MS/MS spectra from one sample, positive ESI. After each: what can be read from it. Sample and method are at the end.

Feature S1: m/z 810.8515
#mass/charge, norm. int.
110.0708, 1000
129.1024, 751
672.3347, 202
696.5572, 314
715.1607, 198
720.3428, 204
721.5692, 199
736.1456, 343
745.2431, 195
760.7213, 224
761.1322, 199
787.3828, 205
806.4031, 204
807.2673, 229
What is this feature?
Low-mass fragments fit 129.1024 C6H13N2O+, 110.0708 C5H8N3+. Possible markers: 110.0708 (histidine immonium). No confident formula. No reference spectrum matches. The spectrum may be mixed. Retention time: 14.1 min. CE 15.

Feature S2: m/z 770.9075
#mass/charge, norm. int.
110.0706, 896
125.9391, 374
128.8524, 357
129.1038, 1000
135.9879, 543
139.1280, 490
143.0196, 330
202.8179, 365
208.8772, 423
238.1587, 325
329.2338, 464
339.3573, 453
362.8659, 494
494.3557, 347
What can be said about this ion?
Low-mass fragments fit 110.0706 C5H8N3+. Possible markers: 110.0706 (histidine immonium). No confident formula. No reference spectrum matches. The spectrum may be mixed. Retention time: 14.2 min. CE 15.

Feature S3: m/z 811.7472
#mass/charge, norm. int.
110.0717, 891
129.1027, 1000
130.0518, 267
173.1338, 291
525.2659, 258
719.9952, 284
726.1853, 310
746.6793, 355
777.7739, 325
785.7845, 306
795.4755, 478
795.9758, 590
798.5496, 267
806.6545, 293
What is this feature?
Low-mass fragments fit 129.1027 C6H13N2O+. No confident formula. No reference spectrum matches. The spectrum may be mixed. Retention time: 14.2 min. CE 15.

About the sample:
MS platform: Waters SYNAPT G2-S
